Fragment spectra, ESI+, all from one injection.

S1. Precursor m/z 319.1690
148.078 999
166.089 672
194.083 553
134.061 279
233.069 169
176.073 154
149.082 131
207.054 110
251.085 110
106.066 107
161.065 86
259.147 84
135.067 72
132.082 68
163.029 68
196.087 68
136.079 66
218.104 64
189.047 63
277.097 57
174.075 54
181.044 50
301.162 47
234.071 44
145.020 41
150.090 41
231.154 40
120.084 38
Fragments with one fitting formula: 132.082 C9H10N+, 106.066 C7H8N+. Observed at 229 s.

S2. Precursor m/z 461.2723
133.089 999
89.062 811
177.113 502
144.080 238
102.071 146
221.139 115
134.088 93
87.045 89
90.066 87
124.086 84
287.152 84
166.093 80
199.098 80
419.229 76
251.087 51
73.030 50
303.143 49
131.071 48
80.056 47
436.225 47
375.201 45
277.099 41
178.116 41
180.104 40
Fragments with one fitting formula: 87.045 C4H7O2+, 73.030 C3H5O2+. Observed at 230 s.

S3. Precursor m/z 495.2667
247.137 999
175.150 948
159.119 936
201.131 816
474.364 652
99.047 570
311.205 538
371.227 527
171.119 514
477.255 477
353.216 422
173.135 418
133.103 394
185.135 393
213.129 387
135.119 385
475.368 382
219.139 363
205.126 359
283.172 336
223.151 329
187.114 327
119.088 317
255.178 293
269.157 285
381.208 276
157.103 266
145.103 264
Fragments with one fitting formula: 145.103 C11H13+. Observed at 236 s.

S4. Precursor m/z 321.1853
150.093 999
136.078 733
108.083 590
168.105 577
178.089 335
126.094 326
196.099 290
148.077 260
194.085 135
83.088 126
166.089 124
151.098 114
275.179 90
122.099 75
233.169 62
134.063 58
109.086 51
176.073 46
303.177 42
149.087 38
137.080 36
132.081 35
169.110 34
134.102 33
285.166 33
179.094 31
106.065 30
Fragments with one fitting formula: 150.093 C9H12NO+, 136.078 C8H10NO+. Observed at 237 s.

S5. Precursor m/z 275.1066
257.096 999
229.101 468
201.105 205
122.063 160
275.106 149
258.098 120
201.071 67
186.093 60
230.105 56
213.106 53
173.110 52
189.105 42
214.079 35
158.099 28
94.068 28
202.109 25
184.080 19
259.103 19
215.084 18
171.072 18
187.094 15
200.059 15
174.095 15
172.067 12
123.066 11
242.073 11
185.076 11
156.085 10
Neutral losses: H2O to 257.096, CH2O2 to 229.101. Tentative formulas, best first: C11H19N2O4S+, score 0.61. If right, neutral C11H18N2O4S, [M+H]+. Assuming C11H19N2O4S+: peaks explained: 257.096 C11H17N2O3S+, 229.101 C10H17N2O2S+, 213.106 C10H17N2OS+, 201.105 C9H17N2OS+, 201.071 C8H13N2O2S+, 189.105 C11H13N2O+, 173.110 C8H17N2S+. Observed at 250 s.

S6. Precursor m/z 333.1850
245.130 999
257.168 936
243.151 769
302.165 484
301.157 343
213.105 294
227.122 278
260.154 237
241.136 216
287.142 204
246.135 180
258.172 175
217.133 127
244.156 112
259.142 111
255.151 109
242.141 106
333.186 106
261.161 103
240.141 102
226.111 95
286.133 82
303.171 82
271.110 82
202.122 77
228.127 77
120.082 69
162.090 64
Likely calcium adduct ion: CaC17H29N2O2+. Observed at 253 s.

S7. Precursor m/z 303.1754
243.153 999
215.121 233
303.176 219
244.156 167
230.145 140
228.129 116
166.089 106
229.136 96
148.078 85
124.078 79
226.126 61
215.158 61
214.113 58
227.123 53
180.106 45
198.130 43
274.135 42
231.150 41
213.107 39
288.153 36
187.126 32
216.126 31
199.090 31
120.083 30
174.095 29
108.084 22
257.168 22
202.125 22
Tentative formulas, best first: C14H27N2O3S+, score 0.67. If right, neutral C14H26N2O3S, [M+H]+. Assuming C14H27N2O3S+: fragment formulas: 243.153 C12H23N2OS+, 229.136 C11H21N2OS+, 227.123 C11H19N2OS+, 226.126 C12H20NOS+, 215.158 C11H23N2S+, 215.121 C10H19N2OS+, 198.130 C11H20NS+, 180.106 C7H18NO2S+. Observed at 287 s.

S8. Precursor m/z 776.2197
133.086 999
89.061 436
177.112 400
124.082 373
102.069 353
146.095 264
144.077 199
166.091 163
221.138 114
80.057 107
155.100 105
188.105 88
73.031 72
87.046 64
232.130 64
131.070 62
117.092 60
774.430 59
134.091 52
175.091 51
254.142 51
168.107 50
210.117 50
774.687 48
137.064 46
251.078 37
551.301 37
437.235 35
Fragments with one fitting formula: 89.061 C4H9O2+. Observed at 292 s.

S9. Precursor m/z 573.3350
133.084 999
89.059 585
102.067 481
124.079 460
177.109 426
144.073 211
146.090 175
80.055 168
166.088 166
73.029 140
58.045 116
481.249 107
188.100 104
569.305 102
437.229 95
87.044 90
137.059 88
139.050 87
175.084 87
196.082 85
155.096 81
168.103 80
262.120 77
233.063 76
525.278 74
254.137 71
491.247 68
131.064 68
Fragments with one fitting formula: 89.059 C4H9O2+, 87.044 C4H7O2+, 73.029 C3H5O2+. Observed at 303 s.

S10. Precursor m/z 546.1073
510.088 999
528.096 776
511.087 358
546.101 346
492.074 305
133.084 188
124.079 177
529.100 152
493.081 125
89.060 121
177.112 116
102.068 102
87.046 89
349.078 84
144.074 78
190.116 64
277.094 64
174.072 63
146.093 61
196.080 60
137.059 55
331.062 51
Neutral losses: 2 H2O to 510.088. Fragments with one fitting formula: 89.060 C4H9O2+. Observed at 307 s.

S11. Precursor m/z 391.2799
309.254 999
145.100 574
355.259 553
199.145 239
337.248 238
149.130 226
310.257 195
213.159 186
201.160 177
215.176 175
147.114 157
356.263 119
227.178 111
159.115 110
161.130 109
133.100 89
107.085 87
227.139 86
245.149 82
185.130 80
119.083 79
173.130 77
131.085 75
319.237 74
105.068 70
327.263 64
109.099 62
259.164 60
Neutral losses: 2 H2O to 355.259, 3 H2O to 337.248. Observed at 338 s.

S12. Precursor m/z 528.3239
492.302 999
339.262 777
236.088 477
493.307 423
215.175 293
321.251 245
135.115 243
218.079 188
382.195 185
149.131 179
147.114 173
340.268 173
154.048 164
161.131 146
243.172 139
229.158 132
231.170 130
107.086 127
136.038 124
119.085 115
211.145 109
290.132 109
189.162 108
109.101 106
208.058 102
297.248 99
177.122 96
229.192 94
Neutral losses: 2 H2O to 492.302. Fragments with one fitting formula: 107.086 C8H11+. Observed at 348 s.

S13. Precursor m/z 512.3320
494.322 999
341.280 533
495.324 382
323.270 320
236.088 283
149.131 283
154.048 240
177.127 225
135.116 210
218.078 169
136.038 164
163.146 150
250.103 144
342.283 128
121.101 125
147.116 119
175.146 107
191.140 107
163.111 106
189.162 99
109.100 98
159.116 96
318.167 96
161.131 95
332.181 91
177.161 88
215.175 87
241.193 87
Neutral losses: H2O to 494.322. Observed at 420 s.

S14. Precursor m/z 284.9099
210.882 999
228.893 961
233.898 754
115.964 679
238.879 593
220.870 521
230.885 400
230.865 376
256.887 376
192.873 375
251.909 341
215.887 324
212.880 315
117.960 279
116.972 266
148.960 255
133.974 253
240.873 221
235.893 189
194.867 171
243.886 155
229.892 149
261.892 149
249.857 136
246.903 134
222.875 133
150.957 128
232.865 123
Reads as inorganic or metal-containing ion. Observed at 659 s.

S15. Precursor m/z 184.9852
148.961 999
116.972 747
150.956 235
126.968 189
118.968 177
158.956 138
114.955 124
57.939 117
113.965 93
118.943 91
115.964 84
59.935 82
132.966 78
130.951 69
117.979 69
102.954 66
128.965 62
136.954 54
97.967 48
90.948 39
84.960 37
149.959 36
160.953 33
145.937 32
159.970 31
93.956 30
Reads as inorganic or metal-containing ion. Observed at 735 s.

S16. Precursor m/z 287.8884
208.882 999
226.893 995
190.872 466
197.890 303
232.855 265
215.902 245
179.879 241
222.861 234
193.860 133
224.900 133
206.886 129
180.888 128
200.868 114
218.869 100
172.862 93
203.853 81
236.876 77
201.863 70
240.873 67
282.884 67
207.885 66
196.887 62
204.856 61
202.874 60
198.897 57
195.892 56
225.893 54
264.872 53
Reads as inorganic or metal-containing ion. Observed at 743 s.

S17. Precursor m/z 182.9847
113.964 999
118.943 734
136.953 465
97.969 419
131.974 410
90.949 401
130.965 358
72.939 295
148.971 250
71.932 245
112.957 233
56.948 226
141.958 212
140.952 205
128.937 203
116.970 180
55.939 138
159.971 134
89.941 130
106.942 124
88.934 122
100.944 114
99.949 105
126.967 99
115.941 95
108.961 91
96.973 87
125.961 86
Reads as inorganic or metal-containing ion. Observed at 747 s.

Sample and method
Organism: Homo sapiens
Mass spectrometer: impact
Material: feces
Clinical group: Crohn's disease
Treatment: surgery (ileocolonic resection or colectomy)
Study: SEED Grants - IBD Fecal
